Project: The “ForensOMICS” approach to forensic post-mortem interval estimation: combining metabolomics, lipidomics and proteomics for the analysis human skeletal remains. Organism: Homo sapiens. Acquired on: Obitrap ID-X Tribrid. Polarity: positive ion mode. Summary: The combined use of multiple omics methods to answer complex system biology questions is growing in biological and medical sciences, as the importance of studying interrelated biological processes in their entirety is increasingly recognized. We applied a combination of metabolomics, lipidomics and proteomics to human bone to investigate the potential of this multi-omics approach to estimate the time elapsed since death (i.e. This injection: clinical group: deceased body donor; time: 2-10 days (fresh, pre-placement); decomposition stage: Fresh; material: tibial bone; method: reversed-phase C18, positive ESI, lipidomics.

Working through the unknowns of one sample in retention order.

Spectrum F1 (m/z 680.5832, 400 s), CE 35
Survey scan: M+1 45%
DOMINANT | 617.5145 [C39H69O5+ loss of C2H9NO]
MAJOR | 495.2668 663.4534 339.2901 [C21H39O3+] 607.3914 89.0597 551.3299
MINOR | 439.2036 353.2699 [C21H37O4+] 351.2545 [C21H35O4+] 87.0439 [C4H7O2+] 383.1419 81.0698 [C6H9+] 327.0786 133.0858 381.2635 [C22H37O5+] 97.1014 [C7H13+] 277.2162 [C18H29O2+]
-> Tentative composition C41H78NO6+.

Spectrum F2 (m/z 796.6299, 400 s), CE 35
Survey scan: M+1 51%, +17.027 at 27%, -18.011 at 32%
DOMINANT | 523.3640 [C30H51O7+] 591.4988 [C37H67O5+] 227.1281 [C12H19O4+] 761.5945 [C46H81O8+ loss of H2O + NH3] 483.3694 [C28H51O6+] 279.2323 [C18H31O2+]
MAJOR | 505.3534 573.4886 [C37H65O4+] 95.0854 [C7H11+] 481.3900 [C29H53O5+] 125.0961 [C8H13O+] 509.3845 [C30H53O6+] 189.1123 [C9H17O4+] 109.1011 [C8H13+] 261.2217 [C18H29O+] 153.1274 [C10H17O+] 97.1011 [C7H13+] 135.1169
-> Tentative composition C46H86NO9+.

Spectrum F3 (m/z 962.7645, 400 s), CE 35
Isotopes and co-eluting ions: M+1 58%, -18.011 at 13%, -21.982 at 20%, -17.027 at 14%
DOMINANT | 277.2166 [C18H29O2+] 615.4987 [C39H67O5+] 293.2117 [C18H29O3+]
MAJOR | 493.3898 [C30H53O5+] 589.4838 [C37H65O5+] 631.4933 [C39H67O6+] 109.1011 [C8H13+] 275.2007 [C18H27O2+] 627.4620 505.3538 [C30H49O6+] 645.4711 [C39H65O7+] 617.5138 [C39H69O5+] 643.4573 135.1168 533.4207 [C33H57O5+] 545.3857 [C33H53O6+] 151.1118 [C10H15O+] 121.1011
-> Tentative composition C57H104NO10+.

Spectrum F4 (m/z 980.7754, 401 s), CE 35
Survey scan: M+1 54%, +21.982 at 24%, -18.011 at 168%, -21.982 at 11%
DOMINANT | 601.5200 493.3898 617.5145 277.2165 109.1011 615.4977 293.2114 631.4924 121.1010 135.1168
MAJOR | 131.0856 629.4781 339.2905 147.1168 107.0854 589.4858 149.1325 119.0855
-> Fragments with one fitting formula: 149.1325 C11H17+, 147.1168 C11H15+, 131.0856 C10H11+, 119.0855 C9H11+, 109.1011 C8H13+, 107.0854 C8H11+. Formula: undetermined. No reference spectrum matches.

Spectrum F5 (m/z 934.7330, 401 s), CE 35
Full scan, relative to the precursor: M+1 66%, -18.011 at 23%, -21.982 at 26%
DOMINANT | 293.2115 [C18H29O3+] 605.4781 [C37H65O6+]
MAJOR | 589.4835 [C37H65O5+] 643.4579 277.2164 [C18H29O2+] 275.2010 [C18H27O2+] 109.1011 [C8H13+] 865.6902 881.6875 [C55H93O8+ loss of 2 H2O + NH3] 95.0855 [C7H11+] 625.4463 121.1011
MINOR | 151.1118 [C10H15O+] 294.2145 107.0854 [C8H11+] 133.1012 313.2744 [C19H37O3+] 467.3744 [C28H51O5+]
-> Tentative composition C55H100NO10+.

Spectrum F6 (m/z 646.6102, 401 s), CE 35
DOMINANT | 89.0597 133.0860
MAJOR | 177.1123 87.0440 [C4H7O2+]
MINOR | 85.1011 [C6H13+] 134.0893 90.0631 264.2689 [C18H34N+] 117.0909 [C6H13O2+] 102.0675 199.1254 481.3878 283.1746 554.1611 368.0182 131.0710 [C6H11O3+] 618.1487 221.1388
-> Tentative composition C42H80NO3+.

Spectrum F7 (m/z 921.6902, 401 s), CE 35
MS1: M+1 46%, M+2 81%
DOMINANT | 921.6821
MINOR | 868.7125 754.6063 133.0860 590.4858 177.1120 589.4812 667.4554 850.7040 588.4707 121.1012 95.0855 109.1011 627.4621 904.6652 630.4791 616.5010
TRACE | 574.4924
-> Losses from the precursor: NH3 to 904.6652. Fragments with one fitting formula: 109.1011 C8H13+, 95.0855 C7H11+. Formula: undetermined. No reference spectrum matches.

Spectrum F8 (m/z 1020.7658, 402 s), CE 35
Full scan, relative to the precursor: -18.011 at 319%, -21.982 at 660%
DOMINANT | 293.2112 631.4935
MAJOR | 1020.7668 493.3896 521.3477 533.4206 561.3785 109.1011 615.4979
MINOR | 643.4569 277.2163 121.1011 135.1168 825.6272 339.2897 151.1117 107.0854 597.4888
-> Fragments with one fitting formula: 151.1117 C10H15O+, 109.1011 C8H13+, 107.0854 C8H11+. Formula: undetermined. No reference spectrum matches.

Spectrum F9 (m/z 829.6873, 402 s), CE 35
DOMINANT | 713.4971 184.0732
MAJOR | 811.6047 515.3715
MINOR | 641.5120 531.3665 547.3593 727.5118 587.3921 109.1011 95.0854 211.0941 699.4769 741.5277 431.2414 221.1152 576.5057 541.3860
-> Fragments with one fitting formula: 109.1011 C8H13+, 95.0854 C7H11+. Formula: undetermined. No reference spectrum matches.

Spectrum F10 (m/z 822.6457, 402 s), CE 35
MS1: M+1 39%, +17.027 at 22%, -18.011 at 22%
DOMINANT | 523.3640 [C30H51O7+] 617.5147 [C39H69O5+] 787.6094 [C48H83O8+ loss of H2O + NH3] 509.3846 [C30H53O6+] 227.1280 [C12H19O4+]
MAJOR | 279.2323 [C18H31O2+] 491.3737 [C30H51O5+] 505.3536 [C30H49O6+] 109.1012 [C8H13+] 183.1379 [C11H19O2+] 261.2218 [C18H29O+] 493.3901 [C30H53O5+] 125.0960 [C8H13O+] 339.2902 [C21H39O3+]
MINOR | 251.2372 [C17H31O+] 95.0854 [C7H11+] 121.1011 507.3682 [C30H51O6+]
-> Tentative composition C48H88NO9+.

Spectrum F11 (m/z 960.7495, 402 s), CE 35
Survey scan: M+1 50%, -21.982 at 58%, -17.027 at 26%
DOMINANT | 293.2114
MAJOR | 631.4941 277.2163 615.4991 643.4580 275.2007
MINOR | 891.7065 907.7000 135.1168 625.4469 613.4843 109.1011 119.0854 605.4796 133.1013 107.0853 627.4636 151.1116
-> Fragments with one fitting formula: 151.1116 C10H15O+, 119.0854 C9H11+, 109.1011 C8H13+, 107.0853 C8H11+. Formula: undetermined. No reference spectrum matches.

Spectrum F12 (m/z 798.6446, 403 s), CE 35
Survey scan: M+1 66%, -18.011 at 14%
DOMINANT | 467.3739 [C28H51O5+] 507.3685 491.3740 575.5040 [C37H67O4+]
MAJOR | 483.3688 [C28H51O6+] 591.4991 [C37H67O5+] 109.1011 [C8H13+] 227.1278 [C12H19O4+] 745.5985 [C46H81O7+ loss of 2 H2O + NH3]
MINOR | 95.0854 [C7H11+] 263.2372 [C18H31O+] 125.0959 [C8H13O+] 313.2736 [C19H37O3+] 97.1011 [C7H13+] 489.3576 479.3365 155.1065 [C9H15O2+] 189.1121 [C9H17O4+]
-> Tentative composition C46H88NO9+.

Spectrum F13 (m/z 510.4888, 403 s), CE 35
DOMINANT | 264.2690 [C18H34N+] 236.2377 [C16H30N+]
MAJOR | 492.4794 [C32H62NO2+ loss of H2O]
MINOR | 89.0597 282.2798 [C18H36NO+] 252.2692 [C17H34N+] 133.0860 224.2376 [C15H30N+] 254.2484 [C16H32NO+] 82.0651 [C5H8N+] 283.1758 474.4691 [C32H60NO+ loss of 2 H2O]
TRACE | 177.1123 87.0441 465.3792 73.0283 71.0855 241.2166
-> A weak lead: Cer 32:1;O2, C32H63NO3, [M+H]+. The spectrum may be mixed.

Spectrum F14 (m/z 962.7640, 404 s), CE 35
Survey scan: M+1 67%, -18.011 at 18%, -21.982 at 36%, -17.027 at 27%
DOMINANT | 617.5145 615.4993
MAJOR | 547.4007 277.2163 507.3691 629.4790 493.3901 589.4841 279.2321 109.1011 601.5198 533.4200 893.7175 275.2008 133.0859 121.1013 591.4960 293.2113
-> Fragments with one fitting formula: 109.1011 C8H13+. Formula: undetermined. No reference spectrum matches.

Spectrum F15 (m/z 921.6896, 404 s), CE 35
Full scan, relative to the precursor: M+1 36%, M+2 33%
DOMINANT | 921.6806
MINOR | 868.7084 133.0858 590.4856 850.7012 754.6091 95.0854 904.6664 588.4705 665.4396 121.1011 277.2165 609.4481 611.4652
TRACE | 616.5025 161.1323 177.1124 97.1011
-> Fragments with one fitting formula: 161.1323 C12H17+, 97.1011 C7H13+, 95.0854 C7H11+. Formula: undetermined. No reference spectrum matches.
